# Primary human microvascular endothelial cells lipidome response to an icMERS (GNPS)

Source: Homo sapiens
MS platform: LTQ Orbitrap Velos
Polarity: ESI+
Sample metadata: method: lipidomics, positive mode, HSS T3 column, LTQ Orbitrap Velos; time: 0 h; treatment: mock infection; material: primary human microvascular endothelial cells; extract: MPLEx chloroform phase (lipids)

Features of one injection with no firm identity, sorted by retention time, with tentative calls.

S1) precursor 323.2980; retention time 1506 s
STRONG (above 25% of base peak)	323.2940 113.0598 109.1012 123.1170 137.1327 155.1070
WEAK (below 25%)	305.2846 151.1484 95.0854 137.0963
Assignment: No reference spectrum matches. No confident formula. Small ions: 123.1170 C9H15+, 113.0598 C6H9O2+, 109.1012 C8H13+, 95.0854 C7H11+.

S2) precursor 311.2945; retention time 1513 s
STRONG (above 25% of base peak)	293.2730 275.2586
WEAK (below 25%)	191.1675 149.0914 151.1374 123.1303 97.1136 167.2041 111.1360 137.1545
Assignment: Tentative composition C20H39O2+. Much of the strong signal is not assigned to this ion.

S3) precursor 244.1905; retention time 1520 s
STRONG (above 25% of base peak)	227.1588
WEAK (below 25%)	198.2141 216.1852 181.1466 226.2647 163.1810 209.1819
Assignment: Tentative composition C13H26NO3+. Much of the strong signal is not assigned to this ion.

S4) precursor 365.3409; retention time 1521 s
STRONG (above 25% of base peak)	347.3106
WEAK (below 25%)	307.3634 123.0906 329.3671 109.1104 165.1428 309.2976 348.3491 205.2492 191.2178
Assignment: The ion is C24H45O2+. A better scan would help confirm this. Much of the strong signal is not assigned to this ion.

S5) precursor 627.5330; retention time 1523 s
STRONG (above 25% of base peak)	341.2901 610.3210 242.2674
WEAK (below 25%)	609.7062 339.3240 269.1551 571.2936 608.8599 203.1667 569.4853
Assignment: The ion is C41H71O4+. A better scan would help confirm this. Much of the strong signal is not assigned to this ion.

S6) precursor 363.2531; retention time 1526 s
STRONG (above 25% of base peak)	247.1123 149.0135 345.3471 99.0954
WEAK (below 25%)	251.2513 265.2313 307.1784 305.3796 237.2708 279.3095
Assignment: The ion is C22H35O4+. A better scan would help confirm this. Much of the strong signal is not assigned to this ion.

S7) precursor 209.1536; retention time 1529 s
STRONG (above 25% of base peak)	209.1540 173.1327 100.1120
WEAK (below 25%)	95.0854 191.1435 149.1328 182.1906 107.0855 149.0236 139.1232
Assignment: C13H21O2+; most likely C13H20O2 as [M+H]+. No structure assigned. Confidence 0.75.
Assigned peaks: 95.0854 C7H11+; 107.0855 C8H11+; 149.1328 C11H17+ loss of C2H4O2; 173.1327 C13H17+ loss of 2 H2O; 191.1435 C13H19O+ loss of H2O; 209.1540 C13H21O2+ precursor

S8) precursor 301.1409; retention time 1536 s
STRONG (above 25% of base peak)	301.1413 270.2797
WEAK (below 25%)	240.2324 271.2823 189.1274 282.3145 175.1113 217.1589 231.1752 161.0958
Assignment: Tentative composition C16H22NaO4+. This spectrum alone may not be enough to confirm it.

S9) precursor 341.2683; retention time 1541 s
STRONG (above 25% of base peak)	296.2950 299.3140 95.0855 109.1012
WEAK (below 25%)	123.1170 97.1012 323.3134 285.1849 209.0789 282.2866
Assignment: Tentative composition C20H37O4+. A better scan would help confirm this.

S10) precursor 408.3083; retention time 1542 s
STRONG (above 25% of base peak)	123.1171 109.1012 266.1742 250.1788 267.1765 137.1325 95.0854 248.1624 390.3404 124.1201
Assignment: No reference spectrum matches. No confident formula. Small ions: 137.1325 C10H17+, 123.1171 C9H15+, 109.1012 C8H13+, 95.0854 C7H11+.

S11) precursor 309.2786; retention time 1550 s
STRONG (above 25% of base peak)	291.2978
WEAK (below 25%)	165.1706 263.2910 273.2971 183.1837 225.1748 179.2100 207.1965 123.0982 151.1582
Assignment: Tentative composition C20H37O2+. Much of the strong signal is not assigned to this ion.

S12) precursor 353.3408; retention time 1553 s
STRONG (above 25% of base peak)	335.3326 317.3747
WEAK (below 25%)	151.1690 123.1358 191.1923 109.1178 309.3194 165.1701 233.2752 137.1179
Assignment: Tentative composition C23H45O2+. Much of the strong signal is not assigned to this ion.

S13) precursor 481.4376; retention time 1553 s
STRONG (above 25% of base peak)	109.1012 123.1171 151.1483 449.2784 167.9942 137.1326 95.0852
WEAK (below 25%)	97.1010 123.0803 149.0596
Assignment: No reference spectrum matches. Formula candidates: C29H57N2O3+ (score 0.73, explains 60%). If right, neutral C29H56N2O3, [M+H]+. Under C29H57N2O3+: assigned ions: 151.1483 C11H19+, 149.0596 C9H9O2+, 137.1326 C10H17+, 123.1171 C9H15+, 123.0803 C8H11O+, 109.1012 C8H13+, 97.1010 C7H13+, 95.0852 C7H11+.

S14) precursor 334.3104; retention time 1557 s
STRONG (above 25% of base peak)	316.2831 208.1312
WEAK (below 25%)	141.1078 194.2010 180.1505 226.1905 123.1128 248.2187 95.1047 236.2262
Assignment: The ion is C22H40NO+. A better scan would help confirm this. Much of the strong signal is not assigned to this ion.

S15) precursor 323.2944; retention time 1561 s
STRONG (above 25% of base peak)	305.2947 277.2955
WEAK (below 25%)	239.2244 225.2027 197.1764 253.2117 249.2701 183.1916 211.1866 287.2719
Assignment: The ion is C21H39O2+. A better scan would help confirm this. Much of the strong signal is not assigned to this ion.

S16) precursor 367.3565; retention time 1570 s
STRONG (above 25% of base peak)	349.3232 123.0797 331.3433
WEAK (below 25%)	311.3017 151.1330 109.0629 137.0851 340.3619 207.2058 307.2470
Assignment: Tentative composition C24H47O2+. Much of the strong signal is not assigned to this ion.

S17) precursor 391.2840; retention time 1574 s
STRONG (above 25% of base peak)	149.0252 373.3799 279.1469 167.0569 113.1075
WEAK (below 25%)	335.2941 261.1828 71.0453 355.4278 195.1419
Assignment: The ion is C24H39O4+. A better scan would help confirm this. Much of the strong signal is not assigned to this ion.

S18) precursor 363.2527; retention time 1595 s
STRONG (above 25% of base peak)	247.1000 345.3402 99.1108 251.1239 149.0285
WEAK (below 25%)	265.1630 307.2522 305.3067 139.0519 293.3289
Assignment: Tentative composition C22H35O4+. Much of the strong signal is not assigned to this ion.

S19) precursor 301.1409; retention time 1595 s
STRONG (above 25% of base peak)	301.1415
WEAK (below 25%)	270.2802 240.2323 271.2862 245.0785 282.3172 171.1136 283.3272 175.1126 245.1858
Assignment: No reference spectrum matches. No confident formula. Losses from the precursor: C4H8 to 245.0785.

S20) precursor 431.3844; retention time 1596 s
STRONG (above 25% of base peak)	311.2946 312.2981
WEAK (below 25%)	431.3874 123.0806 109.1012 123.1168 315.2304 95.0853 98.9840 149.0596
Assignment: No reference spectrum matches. No confident formula. Small ions: 123.1168 C9H15+, 123.0806 C8H11O+, 109.1012 C8H13+.

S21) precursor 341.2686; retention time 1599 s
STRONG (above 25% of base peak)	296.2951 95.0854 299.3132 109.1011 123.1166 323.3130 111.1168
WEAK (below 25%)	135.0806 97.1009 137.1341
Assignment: Tentative composition C20H37O4+. This ion alone may not settle the call.

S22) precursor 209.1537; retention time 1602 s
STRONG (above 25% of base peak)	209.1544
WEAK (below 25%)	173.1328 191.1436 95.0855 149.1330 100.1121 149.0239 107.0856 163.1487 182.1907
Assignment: C13H21O2+; most likely C13H20O2 as [M+H]+. No structure assigned. Confidence 0.75.
Assigned peaks: 95.0855 C7H11+; 107.0856 C8H11+; 149.1330 C11H17+ loss of C2H4O2; 163.1487 C12H19+ loss of CH2O2; 173.1328 C13H17+ loss of 2 H2O; 191.1436 C13H19O+ loss of H2O; 209.1544 C13H21O2+ precursor

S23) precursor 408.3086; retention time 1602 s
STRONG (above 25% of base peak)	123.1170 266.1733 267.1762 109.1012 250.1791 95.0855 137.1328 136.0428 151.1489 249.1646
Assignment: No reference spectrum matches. No confident formula. Small ions: 151.1489 C11H19+, 137.1328 C10H17+, 123.1170 C9H15+, 109.1012 C8H13+, 95.0855 C7H11+.

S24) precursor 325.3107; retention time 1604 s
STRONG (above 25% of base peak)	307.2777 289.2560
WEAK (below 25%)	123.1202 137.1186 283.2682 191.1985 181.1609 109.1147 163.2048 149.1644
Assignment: The ion is C21H41O2+. A better scan would help confirm this. Much of the strong signal is not assigned to this ion.

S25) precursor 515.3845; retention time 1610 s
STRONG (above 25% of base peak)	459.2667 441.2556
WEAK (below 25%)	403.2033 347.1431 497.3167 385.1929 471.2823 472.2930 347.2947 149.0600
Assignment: Tentative composition C31H51N2O4+. A better scan would help confirm this. Much of the strong signal is not assigned to this ion.

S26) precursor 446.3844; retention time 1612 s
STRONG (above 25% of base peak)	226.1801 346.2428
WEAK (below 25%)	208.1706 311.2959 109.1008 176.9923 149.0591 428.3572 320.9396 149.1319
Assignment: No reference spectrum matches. Formula candidates: C25H52NO5+ (score 0.75, explains 54%). Under C25H52NO5+: assigned ions: 311.2959 C20H39O2+, 226.1801 C13H24NO2+, 208.1706 C13H22NO+, 149.1319 C11H17+, 149.0591 C9H9O2+, 109.1008 C8H13+.

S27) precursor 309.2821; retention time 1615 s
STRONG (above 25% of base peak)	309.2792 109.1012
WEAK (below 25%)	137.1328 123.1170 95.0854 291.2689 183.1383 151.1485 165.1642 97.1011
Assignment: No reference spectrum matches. No confident formula. Small ions: 109.1012 C8H13+, 97.1011 C7H13+, 95.0854 C7H11+.

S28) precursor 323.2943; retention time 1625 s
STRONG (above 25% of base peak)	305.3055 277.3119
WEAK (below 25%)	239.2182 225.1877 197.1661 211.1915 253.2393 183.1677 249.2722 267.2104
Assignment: The ion is C21H39O2+. A better scan would help confirm this. Much of the strong signal is not assigned to this ion.

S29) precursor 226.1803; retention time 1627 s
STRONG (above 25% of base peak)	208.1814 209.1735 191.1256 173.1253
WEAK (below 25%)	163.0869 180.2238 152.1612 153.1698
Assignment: Tentative composition C13H24NO2+. A better scan would help confirm this. Much of the strong signal is not assigned to this ion.

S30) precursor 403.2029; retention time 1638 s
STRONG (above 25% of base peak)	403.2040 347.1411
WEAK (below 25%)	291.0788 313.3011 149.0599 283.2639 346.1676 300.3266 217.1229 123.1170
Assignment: Tentative composition C23H32O4P+. Confidence 0.67.
Possible structures for C23H31O4P [M+H]+ (probability): Cc1cc2c(c(C(C)(C)C)c1)OP(=O)(O)Oc1c(cc(C)cc1C(C)(C)C)C2, p=46%; something else, p=54%
Assigned peaks: 291.0788 C15H16O4P+; 347.1411 C19H24O4P+ loss of C4H8; 403.2040 C23H32O4P+ precursor
